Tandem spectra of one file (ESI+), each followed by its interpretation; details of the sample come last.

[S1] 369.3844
above 30% of base peak | 324.3260 [C21H42NO+ loss of C2H7N]	369.3826 [precursor]
5-30% | 86.0966 [C5H12N+]
below 5% | 325.3311	85.8974
Annotation?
[M+H]+ of C23H48N2O; probably Stearamidopropyl dimethylamine, CCCCCCCCCCCCCCCCCC(=O)NCCCN(C)C or a near isomer. Likely class: Fatty Acyls. tR 170 s.
Ranked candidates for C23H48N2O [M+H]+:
  78% Stearamidopropyl dimethylamine, CCCCCCCCCCCCCCCCCC(=O)NCCCN(C)C
  3% N-[3-(dimethylamino)propyl]-16-methylheptadecanamide, CC(C)CCCCCCCCCCCCCCC(=O)NCCCN(C)C
  19% not listed

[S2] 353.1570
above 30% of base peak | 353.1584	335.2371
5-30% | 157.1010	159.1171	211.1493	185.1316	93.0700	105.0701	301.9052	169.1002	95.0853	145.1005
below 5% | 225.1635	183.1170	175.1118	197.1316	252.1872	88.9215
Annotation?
By mass alone: 159.1171 C12H15+, 157.1010 C12H13+, 145.1005 C11H13+, 105.0701 C8H9+, 95.0853 C7H11+, 93.0700 C7H9+. tR 293 s.

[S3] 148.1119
above 30% of base peak | 148.1116 [precursor]
5-30% | 121.0281	93.0699 [C7H9+ loss of C3H5N]	107.0858 [C8H11+ loss of C2H3N]	119.0854 [C9H11+ loss of CH3N]	105.0695 [C8H9+ loss of C2H5N]	121.1014 [C9H13+ loss of HCN]	81.0700 [C6H9+ loss of C4H5N]	107.0723 [C7H9N+•]	88.9526
below 5% | 90.8852	71.9872	87.1121
Annotation?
Ion formula C10H14N+; adduct and structure open. tR 342 s.

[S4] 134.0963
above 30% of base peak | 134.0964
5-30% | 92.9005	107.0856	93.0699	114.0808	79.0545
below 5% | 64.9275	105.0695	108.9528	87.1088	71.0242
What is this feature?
Best ion formula, uncertain: C9H12N+. tR 408 s.

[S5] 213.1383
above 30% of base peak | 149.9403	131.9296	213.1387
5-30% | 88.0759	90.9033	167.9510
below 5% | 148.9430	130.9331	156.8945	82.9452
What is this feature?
Likely inorganic or metal-containing ion. tR 443 s.

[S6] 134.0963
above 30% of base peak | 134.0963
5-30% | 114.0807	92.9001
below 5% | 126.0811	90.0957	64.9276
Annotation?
Best ion formula, uncertain: C9H12N+. tR 463 s.

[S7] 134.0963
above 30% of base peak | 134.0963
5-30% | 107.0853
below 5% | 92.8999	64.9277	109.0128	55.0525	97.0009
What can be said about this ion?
Ion formula C9H12N+; adduct and structure open. tR 498 s.

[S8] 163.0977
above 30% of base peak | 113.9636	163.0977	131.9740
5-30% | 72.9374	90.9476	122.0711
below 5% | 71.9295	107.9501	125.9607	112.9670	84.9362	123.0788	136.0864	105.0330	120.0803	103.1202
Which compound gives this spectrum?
Ion formula C8H11N4+; adduct and structure open. A better scan would help confirm this. Some main peaks are unassigned, so the spectrum may be mixed. tR 545 s.

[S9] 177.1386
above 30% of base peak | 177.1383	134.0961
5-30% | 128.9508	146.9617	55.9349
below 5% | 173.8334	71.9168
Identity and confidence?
Likely formula C11H16N2 ([M+H]+, ion C11H17N2+). tR 750 s.

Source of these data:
Source: Rattus
MS platform: Q Exactive
Study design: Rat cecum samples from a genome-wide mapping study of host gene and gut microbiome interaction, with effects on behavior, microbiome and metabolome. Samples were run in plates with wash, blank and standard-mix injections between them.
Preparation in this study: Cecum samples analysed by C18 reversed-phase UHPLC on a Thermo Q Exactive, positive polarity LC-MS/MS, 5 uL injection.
Material: cecum
Method: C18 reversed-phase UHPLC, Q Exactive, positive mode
Project: SEED - Rat Cecum
